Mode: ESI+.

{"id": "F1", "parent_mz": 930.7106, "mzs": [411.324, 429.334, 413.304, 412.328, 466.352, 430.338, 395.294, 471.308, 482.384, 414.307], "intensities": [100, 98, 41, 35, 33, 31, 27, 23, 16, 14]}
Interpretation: Ion formula probably C56H97O10+. What was isolated is the M+1 isotope of that ion. Confidence 0.59. Observed at 6.0 min.

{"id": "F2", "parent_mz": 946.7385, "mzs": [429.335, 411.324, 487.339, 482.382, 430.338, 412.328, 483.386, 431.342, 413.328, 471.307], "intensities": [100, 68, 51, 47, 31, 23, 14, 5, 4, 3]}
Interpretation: Ion formula probably C56H100NO10+. Another ion of the same compound would help confirm this. Confidence 0.54. Observed at 6.0 min.

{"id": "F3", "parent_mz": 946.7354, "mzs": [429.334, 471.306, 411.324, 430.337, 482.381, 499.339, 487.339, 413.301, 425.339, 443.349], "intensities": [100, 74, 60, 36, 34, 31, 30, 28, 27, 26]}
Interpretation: Ion formula probably C56H100NO10+. Another ion of the same compound would help confirm this. Confidence 0.70. Observed at 6.0 min.

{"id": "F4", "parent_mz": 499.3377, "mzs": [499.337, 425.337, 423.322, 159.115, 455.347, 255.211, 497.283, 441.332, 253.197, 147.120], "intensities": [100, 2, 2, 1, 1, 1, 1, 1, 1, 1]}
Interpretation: Fragments: 441.332 C27H46NaO3+, 423.322 C27H44NaO2+, 253.197 C19H25+. Ion formula probably C29H48NaO5+. Observed at 6.1 min.

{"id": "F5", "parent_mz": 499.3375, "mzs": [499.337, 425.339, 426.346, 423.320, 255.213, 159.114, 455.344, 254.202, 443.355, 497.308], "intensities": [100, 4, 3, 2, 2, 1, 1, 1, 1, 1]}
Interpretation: Ion formula probably C29H48NaO5+. A better scan would help confirm this. Confidence 0.81. Observed at 6.1 min.

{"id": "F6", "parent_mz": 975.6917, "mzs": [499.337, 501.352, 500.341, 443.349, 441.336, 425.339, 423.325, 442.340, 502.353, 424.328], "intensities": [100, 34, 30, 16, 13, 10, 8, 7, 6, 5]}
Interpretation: Ion formula probably C58H96NaO10+. Another ion of the same compound would help confirm this. Confidence 0.55. Observed at 6.1 min.

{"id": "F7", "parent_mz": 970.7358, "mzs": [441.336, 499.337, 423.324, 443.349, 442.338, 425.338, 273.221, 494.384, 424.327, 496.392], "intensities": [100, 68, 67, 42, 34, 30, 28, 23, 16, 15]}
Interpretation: Ion formula probably C58H100NO10+. Another ion of the same compound would help confirm this. Confidence 0.61. Observed at 6.1 min.

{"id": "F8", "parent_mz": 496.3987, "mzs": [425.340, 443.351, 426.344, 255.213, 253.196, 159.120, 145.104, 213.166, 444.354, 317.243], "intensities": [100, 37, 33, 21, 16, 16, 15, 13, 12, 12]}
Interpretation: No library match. No formula scored well. Observed at 6.2 min.

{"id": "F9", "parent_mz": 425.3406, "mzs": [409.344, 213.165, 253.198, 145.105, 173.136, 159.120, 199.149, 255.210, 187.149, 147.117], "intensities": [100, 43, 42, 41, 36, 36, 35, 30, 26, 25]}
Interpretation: Ion formula C29H45O2+; adduct and structure open. Another ion of the same compound would help confirm this. Observed at 6.3 min.

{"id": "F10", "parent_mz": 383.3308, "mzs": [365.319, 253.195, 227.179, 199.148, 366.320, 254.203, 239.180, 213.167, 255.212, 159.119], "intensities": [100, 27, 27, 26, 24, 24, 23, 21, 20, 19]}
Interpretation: Main product ions: 365.319 C27H41+, 255.212 C19H27+, 253.195 C19H25+, 239.180 C18H23+, 227.179 C17H23+, 199.148 C15H19+. Ion C27H43O+, likely [M+H-2H2O]+ of C27H46O3; structure open. Confidence 0.82. Observed at 7.0 min.
Chance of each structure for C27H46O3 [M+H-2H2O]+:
- CC(C)=CCCC(C)C1CCC2C3C(O)CC4CC(O)CCC4(C)C3CC(O)C12C 0.42
- something else 0.58

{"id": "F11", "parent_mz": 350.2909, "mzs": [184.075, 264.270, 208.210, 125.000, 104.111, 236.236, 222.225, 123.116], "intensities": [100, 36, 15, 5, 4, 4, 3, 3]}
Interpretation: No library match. Formula candidates: C18H40NO5+ (score 0.28, explains 54%). Observed at 7.8 min.

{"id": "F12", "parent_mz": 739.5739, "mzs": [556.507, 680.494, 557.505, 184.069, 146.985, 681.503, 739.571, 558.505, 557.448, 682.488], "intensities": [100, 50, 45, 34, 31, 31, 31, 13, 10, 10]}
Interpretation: Probably SM 35:1;O2, C40H81N2O6P, as [M+Na]+. A better scan would help confirm this. Confidence 0.83. Observed at 7.9 min.

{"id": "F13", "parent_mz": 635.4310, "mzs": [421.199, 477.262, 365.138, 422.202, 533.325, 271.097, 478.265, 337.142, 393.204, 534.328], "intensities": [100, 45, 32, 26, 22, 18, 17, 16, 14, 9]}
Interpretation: Main product ions: 533.325 C34H45O5+, 477.262 C30H37O5+, 393.204 C25H29O4+, 365.138 C22H21O5+, 337.142 C21H21O4+, 271.097 C16H15O4+. Ion C40H59O6+, likely [M+H]+ of C40H58O6; structure open. Confidence 0.79. Observed at 8.2 min.

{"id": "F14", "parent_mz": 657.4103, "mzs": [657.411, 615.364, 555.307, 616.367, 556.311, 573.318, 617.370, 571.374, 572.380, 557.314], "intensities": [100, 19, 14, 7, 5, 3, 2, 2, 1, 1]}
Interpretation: Ion C40H58NaO6+, likely [M+Na]+ of C40H58O6; structure open. Another ion of the same compound would help confirm this. Confidence 0.77. Observed at 8.2 min.

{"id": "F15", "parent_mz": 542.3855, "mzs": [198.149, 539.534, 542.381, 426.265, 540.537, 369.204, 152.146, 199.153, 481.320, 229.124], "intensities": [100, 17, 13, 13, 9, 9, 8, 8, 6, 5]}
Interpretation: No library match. Formula candidates: C33H52NO5+ (score 0.09, explains 62%). Observed at 8.3 min.

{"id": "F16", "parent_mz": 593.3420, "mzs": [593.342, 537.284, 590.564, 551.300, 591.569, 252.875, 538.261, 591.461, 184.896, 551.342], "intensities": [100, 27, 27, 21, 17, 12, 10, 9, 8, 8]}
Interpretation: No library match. No formula scored well. Losses from the precursor: C3H6 to 551.300, C4H8 to 537.284. Observed at 8.5 min.

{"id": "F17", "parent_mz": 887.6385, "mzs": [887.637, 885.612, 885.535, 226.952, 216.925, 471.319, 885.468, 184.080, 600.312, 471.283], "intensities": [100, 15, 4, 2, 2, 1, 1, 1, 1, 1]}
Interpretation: Ion formula probably C54H88NaO8+. Another ion of the same compound would help confirm this. Observed at 8.6 min.

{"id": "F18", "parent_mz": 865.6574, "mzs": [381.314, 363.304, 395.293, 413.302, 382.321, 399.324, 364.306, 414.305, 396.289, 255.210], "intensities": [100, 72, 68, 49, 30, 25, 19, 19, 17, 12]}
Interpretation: Ion formula probably C54H89O8+. Another ion of the same compound would help confirm this. Confidence 0.55. Observed at 8.6 min.

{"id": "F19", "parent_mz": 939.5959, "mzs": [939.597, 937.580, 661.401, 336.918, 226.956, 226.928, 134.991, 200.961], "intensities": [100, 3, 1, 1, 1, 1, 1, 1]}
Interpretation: Ion formula probably C51H88O13P+. A better scan would help confirm this. Observed at 8.6 min.

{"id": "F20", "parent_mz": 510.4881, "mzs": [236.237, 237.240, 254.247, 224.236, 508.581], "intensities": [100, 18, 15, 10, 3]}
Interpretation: Assigned ions: 254.247 C16H32NO+, 236.237 C16H30N+. Probably Cer 32:1;O2, C32H63NO3, as [M+H]+. Confidence 0.84. Observed at 8.9 min.

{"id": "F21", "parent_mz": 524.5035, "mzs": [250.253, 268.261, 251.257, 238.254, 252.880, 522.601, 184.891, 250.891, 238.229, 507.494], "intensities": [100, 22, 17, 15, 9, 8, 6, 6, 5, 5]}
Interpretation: A weak lead: Cer 33:1;O2, C33H65NO3, [M+H]+. A better scan would help confirm this. Confidence 0.63. Observed at 9.1 min.

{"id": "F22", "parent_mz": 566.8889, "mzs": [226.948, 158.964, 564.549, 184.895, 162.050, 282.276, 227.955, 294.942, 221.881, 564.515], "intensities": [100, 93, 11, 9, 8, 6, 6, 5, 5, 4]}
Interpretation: Likely inorganic or metal-containing ion. Confidence 0.80. Observed at 9.6 min.

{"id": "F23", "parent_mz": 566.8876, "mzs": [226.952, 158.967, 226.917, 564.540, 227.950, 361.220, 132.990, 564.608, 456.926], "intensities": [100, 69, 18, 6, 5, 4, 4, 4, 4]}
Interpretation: Reads as salt cluster ion (C8H8O16Na9+). Confidence 0.57. Observed at 9.6 min.

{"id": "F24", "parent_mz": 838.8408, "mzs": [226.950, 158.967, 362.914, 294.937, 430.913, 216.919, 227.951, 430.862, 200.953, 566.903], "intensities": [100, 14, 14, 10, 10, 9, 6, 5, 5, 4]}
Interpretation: Reads as salt cluster ion (C12H8O20F6Na11+). Confidence 0.89. Observed at 9.7 min.

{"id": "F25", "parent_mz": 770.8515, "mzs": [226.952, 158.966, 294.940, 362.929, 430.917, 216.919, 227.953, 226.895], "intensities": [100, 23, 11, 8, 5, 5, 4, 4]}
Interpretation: Reads as salt cluster ion (C11H7O18F6Na10+). A better scan would help confirm this. Confidence 0.88. Observed at 9.9 min.

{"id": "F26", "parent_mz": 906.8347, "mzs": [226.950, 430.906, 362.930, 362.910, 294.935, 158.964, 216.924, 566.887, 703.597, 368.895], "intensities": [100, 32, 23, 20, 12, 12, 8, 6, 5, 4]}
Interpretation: Reads as salt cluster ion (C13H9O22F6Na12+). A better scan would help confirm this. Confidence 0.59. Observed at 10.0 min.

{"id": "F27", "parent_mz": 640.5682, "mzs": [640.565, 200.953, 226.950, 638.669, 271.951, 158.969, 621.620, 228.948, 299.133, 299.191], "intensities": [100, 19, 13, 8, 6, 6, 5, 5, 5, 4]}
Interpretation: Ion formula probably C40H75NNaO3+. Another ion of the same compound would help confirm this. Observed at 10.0 min.

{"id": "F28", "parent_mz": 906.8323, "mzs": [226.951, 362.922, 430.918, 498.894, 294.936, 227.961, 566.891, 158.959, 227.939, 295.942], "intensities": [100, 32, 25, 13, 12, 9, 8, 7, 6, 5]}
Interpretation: Reads as salt cluster ion (C13H13O26Na14+). A better scan would help confirm this. Confidence 0.80. Observed at 10.1 min.

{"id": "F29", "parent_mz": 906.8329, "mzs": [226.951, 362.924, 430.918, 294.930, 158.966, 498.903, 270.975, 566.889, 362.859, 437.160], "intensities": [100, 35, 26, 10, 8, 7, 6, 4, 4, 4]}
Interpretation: Reads as salt cluster ion (C13H9O22F6Na12+). A better scan would help confirm this. Confidence 0.64. Observed at 10.2 min.

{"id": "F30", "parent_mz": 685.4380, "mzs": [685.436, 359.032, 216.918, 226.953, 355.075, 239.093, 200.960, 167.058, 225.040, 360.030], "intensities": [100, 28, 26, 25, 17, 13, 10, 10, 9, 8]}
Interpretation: Likely siloxane background ion. A better scan would help confirm this. Confidence 0.93. Observed at 10.3 min.

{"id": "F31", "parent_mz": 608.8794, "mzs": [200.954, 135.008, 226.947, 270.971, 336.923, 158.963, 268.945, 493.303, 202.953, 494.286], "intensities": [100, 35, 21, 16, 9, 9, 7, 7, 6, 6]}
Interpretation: Likely inorganic or metal-containing ion. Confidence 0.80. Observed at 10.4 min.

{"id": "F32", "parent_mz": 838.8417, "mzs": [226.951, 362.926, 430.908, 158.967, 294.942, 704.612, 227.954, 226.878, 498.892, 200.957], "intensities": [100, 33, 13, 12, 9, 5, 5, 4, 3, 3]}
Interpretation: Reads as salt cluster ion (C12H8O20F6Na11+). Confidence 0.89. Observed at 10.4 min.

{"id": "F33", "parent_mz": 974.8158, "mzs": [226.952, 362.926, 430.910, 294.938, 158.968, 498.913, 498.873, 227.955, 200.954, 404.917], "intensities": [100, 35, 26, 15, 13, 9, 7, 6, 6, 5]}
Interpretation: Ion formula probably C63H108NO6+. A better scan would help confirm this. Some main peaks are unassigned, so the spectrum may be mixed. Observed at 10.5 min.

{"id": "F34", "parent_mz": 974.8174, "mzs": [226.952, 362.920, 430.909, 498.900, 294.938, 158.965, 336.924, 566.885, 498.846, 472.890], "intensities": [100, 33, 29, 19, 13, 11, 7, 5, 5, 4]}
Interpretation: Ion formula probably C63H108NO6+. A better scan would help confirm this. Some main peaks are unassigned, so the spectrum may be mixed. Observed at 10.5 min.

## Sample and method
Source given for the study: animalia
Instrument: maXis
Preparation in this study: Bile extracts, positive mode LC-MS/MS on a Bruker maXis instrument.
Material: bile
Method: positive mode LC-MS/MS, maXis
Dataset: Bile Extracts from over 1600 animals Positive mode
Keywords: Bile Acids, Animals, Bile Salts
